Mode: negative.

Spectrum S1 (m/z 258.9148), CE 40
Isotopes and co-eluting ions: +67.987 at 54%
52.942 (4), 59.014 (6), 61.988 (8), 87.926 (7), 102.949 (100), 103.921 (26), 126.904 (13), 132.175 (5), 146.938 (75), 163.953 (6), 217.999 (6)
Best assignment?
Likely inorganic or metal-containing ion. Retention 506 s.

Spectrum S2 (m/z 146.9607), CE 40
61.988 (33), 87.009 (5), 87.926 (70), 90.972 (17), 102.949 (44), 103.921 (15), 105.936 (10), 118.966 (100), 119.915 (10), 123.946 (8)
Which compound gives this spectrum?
Likely inorganic or metal-containing ion. The spectrum may be mixed. Retention 504 s.

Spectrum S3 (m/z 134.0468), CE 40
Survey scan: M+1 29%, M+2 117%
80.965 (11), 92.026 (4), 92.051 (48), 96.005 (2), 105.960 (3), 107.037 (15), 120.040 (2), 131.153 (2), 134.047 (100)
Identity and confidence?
Neutral losses: HCN to 107.037. Retention 505 s.

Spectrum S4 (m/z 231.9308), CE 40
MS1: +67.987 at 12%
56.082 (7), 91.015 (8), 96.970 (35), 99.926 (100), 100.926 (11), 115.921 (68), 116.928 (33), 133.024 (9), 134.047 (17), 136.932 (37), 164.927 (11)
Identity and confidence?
Likely inorganic or metal-containing ion. Retention 503 s.

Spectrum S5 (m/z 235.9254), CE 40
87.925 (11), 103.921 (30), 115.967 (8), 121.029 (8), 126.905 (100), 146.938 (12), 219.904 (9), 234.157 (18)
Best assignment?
Likely inorganic or metal-containing ion. Retention 504 s.

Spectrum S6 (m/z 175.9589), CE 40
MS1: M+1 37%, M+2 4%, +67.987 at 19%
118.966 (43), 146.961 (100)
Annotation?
Likely inorganic or metal-containing ion. Retention 502 s.

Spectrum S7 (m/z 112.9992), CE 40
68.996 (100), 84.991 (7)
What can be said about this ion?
Ion C3HN2O3-, likely [M-H]- of C3H2N2O3; structure open. Some main peaks are unassigned, so the spectrum may be mixed. The spectrum may be mixed. Retention 506 s.

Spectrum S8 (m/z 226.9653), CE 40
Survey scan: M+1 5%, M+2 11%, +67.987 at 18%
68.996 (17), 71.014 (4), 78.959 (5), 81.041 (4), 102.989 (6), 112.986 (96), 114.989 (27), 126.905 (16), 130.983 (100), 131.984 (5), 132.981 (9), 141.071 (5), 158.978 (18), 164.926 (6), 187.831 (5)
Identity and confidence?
Likely inorganic or metal-containing ion. Retention 501 s.

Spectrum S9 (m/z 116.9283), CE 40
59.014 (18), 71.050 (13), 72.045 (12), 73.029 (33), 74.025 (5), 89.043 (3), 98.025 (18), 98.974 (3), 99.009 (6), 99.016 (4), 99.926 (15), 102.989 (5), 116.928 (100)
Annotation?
Unassigned. The spectrum may be mixed. Retention 501 s.

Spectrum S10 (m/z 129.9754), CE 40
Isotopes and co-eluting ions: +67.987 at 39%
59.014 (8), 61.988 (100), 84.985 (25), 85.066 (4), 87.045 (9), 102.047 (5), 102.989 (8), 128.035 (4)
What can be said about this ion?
Unknown. Retention 503 s.

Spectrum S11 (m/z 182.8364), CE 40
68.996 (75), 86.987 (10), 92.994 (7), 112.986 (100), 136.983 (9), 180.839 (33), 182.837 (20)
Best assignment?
Likely inorganic or metal-containing ion. The spectrum may be mixed. Retention 505 s.

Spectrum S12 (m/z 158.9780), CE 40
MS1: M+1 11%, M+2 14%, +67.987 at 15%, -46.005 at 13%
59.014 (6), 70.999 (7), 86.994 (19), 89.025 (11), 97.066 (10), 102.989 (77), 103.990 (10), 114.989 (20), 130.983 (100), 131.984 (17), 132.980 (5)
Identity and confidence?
Neutral losses: CO to 130.983, CO2 to 114.989. Retention 506 s.

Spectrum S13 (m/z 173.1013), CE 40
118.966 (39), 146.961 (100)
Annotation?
Likely inorganic or metal-containing ion. The spectrum may be mixed. Retention 506 s.

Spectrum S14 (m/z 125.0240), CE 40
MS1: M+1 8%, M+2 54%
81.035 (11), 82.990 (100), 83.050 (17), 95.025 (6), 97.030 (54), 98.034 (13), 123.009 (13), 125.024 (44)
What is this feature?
Ion C6H5O3-, likely [M-H]- of C6H6O3; structure open. Some main peaks are unassigned, so the spectrum may be mixed. Retention 501 s.

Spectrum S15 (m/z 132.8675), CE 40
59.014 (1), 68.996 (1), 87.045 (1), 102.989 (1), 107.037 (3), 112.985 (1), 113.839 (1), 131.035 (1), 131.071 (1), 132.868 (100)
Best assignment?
Unknown. Retention 502 s.

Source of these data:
Organism or sample type: Caenorhabditis elegans
Run details: treatment: heat shock; fraction: 4.5-5 min; method: negative mode; fractionation: fraction 4.5-5 min
Project: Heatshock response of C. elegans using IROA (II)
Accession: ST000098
